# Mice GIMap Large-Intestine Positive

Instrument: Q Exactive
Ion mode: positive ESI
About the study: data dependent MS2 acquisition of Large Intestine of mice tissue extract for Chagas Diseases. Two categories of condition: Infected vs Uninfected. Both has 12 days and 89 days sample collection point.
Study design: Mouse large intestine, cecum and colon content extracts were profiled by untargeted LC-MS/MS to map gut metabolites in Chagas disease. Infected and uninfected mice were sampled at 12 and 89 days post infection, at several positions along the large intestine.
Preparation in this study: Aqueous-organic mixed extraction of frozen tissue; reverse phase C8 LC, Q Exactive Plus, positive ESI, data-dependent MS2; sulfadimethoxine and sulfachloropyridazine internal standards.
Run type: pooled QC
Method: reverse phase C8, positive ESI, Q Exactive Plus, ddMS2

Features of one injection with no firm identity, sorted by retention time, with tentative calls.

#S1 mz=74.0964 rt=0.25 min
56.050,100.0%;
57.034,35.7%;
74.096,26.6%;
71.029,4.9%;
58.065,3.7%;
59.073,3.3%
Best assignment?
Tentative composition C4H12N+. Much of the strong signal is not assigned to this ion.

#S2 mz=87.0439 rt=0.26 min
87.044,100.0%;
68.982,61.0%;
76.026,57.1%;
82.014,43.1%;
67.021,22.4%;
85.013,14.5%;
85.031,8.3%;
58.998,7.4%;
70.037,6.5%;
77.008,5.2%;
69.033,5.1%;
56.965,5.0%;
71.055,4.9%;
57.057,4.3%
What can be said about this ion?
Ion C4H7O2+, likely [M+H]+ of C4H6O2; structure open.

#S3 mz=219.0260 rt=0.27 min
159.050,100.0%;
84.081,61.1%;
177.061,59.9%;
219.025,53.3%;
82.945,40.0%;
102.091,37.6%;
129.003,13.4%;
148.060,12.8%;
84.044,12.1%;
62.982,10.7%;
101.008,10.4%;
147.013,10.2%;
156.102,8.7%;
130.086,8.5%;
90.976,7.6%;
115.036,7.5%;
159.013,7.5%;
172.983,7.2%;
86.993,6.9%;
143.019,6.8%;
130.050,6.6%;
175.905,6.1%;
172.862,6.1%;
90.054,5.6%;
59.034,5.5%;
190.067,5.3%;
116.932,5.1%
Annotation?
Fragments with one fitting formula: 90.054 C3H8NO2+, 84.044 C4H6NO+.

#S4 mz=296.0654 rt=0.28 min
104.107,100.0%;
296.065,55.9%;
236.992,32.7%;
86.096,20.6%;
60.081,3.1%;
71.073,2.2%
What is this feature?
Likely Glycero-3-phosphocholine, C[N+](C)(C)CCOP(=O)([O-])OCC(O)CO (C8H20NO6P, [M+K]+). Likely class: Glycerophospholipids.
Chance of each structure for C8H20NO6P [M+K]+: Glycero-3-phosphocholine, C[N+](C)(C)CCOP(=O)([O-])OCC(O)CO (0.87) | none of these (0.13)
Peaks: 86.096 C5H12N+ | 104.107 C5H14NO+ choline | 236.992 C5H11KO6P+ (piece *CCOP(=O)([O-])OCC(O)CO) | 296.065 C8H20KNO6P+ (precursor)

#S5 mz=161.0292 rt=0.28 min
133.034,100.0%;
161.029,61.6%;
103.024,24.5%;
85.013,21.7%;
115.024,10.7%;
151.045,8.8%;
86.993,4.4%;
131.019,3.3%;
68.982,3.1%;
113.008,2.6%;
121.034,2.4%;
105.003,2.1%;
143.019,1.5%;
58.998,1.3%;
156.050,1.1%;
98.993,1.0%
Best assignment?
Probably not a sample metabolite as such: magnesium adduct ion, MgC4H9O5+.

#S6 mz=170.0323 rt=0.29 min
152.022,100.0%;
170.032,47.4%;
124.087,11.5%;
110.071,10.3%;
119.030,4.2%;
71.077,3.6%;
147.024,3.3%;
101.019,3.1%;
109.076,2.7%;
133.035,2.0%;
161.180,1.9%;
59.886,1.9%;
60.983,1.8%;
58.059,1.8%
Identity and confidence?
Likely Creatine, CN(CC(=O)O)C(=N)N (C4H9N3O2, [M+K]+). Likely class: Carboxylic acids and derivatives. Another ion of the same compound would help confirm this.
Peaks: 152.022 C4H7KN3O+ (loss of H2O) | 170.032 C4H9KN3O2+ (precursor)

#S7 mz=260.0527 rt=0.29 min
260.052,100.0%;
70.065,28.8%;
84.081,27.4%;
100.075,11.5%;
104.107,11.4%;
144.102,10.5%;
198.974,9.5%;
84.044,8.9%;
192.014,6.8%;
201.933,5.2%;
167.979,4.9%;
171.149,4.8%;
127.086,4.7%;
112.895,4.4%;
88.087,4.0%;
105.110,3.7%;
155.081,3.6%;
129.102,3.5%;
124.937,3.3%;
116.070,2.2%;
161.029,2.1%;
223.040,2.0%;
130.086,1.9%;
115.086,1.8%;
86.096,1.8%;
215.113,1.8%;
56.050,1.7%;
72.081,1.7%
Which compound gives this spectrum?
Fragments with one fitting formula: 127.086 C6H11N2O+, 116.070 C5H10NO2+, 115.086 C5H11N2O+, 104.107 C5H14NO+, 100.075 C5H10NO+, 88.087 C3H10N3+, 84.044 C4H6NO+, 72.081 C4H10N+, 70.065 C4H8N+, 56.050 C3H6N+. Commonly read as 104.107 (choline), 84.044 (glutamate or glutamine fragment), 70.065 (proline immonium), though other structures fit. Formula candidates: C6H15NO8P+, score 0.14.

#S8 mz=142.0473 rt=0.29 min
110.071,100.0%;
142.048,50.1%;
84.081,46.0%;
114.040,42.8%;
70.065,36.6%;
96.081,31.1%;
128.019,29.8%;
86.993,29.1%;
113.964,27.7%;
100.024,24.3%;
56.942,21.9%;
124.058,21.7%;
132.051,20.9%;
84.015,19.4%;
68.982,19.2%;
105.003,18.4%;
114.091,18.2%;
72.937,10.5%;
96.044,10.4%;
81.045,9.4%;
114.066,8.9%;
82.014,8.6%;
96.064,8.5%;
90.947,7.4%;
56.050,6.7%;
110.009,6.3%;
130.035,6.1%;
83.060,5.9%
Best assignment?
Tentative composition C4H9NNaO3+. This scan alone may not settle the call. Much of the strong signal is not assigned to this ion.

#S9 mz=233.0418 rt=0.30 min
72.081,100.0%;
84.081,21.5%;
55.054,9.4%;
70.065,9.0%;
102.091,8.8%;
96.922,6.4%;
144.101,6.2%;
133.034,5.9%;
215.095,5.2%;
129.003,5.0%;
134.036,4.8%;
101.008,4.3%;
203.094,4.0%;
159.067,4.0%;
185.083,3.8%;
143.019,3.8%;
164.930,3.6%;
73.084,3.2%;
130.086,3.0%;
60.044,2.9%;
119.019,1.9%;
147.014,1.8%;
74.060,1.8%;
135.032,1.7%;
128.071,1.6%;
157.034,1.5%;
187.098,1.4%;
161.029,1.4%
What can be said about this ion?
Fragments with one fitting formula: 84.081 C5H10N+, 72.081 C4H10N+, 70.065 C4H8N+, 55.054 C4H7+. Commonly read as 84.081 (lysine or pipecolate immonium), though other structures fit.

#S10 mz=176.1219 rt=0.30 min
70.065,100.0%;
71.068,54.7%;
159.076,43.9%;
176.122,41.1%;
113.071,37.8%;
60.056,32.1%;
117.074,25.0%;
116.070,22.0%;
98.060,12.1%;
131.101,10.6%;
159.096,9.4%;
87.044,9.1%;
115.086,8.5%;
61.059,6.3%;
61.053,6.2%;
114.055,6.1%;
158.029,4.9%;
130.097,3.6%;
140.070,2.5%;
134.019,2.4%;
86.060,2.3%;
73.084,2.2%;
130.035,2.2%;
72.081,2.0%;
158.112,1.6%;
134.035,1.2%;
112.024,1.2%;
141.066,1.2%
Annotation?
Tentatively Arginine, NC(N)=NCCCC(N)C(=O)O (C6H14N4O2, [M+H]+). Likely class: Carboxylic acids and derivatives. The selected precursor is its M+1 isotope peak.

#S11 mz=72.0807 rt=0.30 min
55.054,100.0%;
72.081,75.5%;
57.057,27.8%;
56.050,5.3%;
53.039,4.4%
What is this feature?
The ion is C4H10N+. May be an in-source fragment.
Peaks: 55.054 C4H7+ (loss of NH3) | 56.050 C3H6N+ (loss of CH4) | 72.081 C4H10N+ (precursor)

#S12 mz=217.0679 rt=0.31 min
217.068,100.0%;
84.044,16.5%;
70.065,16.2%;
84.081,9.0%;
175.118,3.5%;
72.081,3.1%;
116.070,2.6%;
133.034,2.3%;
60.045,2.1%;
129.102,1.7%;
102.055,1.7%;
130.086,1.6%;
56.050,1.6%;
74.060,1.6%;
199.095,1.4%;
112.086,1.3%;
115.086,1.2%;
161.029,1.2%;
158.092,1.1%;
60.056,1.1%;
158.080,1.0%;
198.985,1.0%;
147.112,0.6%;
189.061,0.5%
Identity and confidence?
Fragments with one fitting formula: 84.044 C4H6NO+, 74.060 C3H8NO+, 70.065 C4H8N+, 60.045 C2H6NO+, 56.050 C3H6N+. Commonly read as 84.044 (glutamate or glutamine fragment), 70.065 (proline immonium), though other structures fit.

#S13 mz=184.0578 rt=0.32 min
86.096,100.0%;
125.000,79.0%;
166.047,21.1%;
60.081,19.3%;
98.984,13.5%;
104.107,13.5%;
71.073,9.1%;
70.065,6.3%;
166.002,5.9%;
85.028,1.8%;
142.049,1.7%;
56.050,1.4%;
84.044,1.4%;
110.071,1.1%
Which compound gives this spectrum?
Tentative composition C6H11NNaO4+. Much of the strong signal is not assigned to this ion.

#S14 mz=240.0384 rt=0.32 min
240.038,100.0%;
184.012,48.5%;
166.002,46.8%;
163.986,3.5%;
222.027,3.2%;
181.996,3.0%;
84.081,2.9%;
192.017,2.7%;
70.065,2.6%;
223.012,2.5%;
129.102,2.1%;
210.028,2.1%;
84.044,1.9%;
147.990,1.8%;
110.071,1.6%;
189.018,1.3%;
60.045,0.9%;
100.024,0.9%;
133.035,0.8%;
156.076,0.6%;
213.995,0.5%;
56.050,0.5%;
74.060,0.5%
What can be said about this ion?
No confident match or formula.

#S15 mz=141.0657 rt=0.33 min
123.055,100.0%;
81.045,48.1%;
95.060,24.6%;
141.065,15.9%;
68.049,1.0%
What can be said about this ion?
Tentatively imidazole propionate, O=C(O)CCc1c[nH]cn1 (C6H8N2O2, [M+H]+). Likely class: Azoles.
Chance of each structure for C6H8N2O2 [M+H]+: imidazole propionate, O=C(O)CCc1c[nH]cn1 (0.53) | 2-(1,2-dihydropyrazin-2-yl)acetic acid, O=C(O)CC1C=NC=CN1 (0.05) | none of these (0.42)
Peaks: 81.045 C4H5N2+ (loss of C2H4O2) | 95.060 C5H7N2+ (loss of CH2O2) | 123.055 C6H7N2O+ (loss of H2O) | 141.065 C6H9N2O2+ (precursor)

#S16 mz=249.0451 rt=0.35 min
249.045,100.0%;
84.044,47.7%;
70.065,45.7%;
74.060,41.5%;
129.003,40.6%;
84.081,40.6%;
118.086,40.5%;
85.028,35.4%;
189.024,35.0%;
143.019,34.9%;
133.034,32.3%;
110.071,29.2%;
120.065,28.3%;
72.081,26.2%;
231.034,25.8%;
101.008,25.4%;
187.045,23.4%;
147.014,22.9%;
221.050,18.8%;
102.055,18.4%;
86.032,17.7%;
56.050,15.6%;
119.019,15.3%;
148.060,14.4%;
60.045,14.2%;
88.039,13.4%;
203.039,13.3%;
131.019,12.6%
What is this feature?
Mass differences fit H2O to 231.034, CO to 221.050, CH2O2 to 203.039, C2H4O2 to 189.024. Fragments with one fitting formula: 56.050 C3H6N+. Formula candidates: C9H14ClN2O2S+, score 0.18; C8H14N2O3PS+, score 0.11.

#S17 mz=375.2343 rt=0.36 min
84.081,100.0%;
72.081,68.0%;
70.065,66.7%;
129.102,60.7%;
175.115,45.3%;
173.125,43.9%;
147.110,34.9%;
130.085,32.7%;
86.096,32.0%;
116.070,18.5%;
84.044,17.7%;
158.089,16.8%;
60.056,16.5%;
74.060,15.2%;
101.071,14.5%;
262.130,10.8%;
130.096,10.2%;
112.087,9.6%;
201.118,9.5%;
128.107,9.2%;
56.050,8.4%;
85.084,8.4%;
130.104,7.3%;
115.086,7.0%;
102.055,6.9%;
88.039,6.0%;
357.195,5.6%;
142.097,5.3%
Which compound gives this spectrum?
Tentatively threonylvalylarginine, CC(C)C(NC(=O)C(N)C(C)O)C(=O)NC(CCCN=C(N)N)C(=O)O or a related isomer (C15H30N6O5, [M+H]+). Likely class: Polypeptides.
Chance of each structure for C15H30N6O5 [M+H]+: threonylvalylarginine, CC(C)C(NC(=O)C(N)C(C)O)C(=O)NC(CCCN=C(N)N)C(=O)O (0.39) | none of these (0.61)
Peaks: 56.050 C3H6N+ | 70.065 C4H8N+ | 72.081 C4H10N+ | 74.060 C3H8NO+ | 84.044 C4H6NO+ | 84.081 C5H10N+ | 86.096 C5H12N+ | 88.039 C3H6NO2+ | 101.071 C4H9N2O+ | 102.055 C4H8NO2+ | 112.087 C5H10N3+ | 115.086 C5H11N2O+ | 116.070 C5H10NO2+ | 128.107 C7H14NO+ | 129.102 C6H13N2O+ | 142.097 C6H12N3O+ | 262.130 C12H16N5O2+

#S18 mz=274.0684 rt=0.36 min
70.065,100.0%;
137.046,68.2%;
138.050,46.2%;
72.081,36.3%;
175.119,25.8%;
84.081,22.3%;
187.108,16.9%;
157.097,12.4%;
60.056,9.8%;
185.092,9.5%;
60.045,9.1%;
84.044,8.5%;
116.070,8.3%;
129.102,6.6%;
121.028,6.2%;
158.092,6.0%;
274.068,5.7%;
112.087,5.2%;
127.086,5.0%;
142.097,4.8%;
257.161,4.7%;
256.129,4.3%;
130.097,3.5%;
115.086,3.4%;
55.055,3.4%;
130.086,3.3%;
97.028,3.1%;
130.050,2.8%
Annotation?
Tentative composition C9H17KNO6+. Another ion of the same compound would help confirm this.

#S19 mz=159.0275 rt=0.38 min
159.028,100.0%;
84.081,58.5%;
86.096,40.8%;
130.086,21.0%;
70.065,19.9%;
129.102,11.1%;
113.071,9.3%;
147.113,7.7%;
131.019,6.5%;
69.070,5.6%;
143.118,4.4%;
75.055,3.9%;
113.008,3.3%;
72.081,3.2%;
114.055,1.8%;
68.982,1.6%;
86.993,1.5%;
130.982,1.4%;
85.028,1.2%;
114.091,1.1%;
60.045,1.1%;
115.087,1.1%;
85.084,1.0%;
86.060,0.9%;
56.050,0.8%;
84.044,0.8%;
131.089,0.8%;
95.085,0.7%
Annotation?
Unassigned.
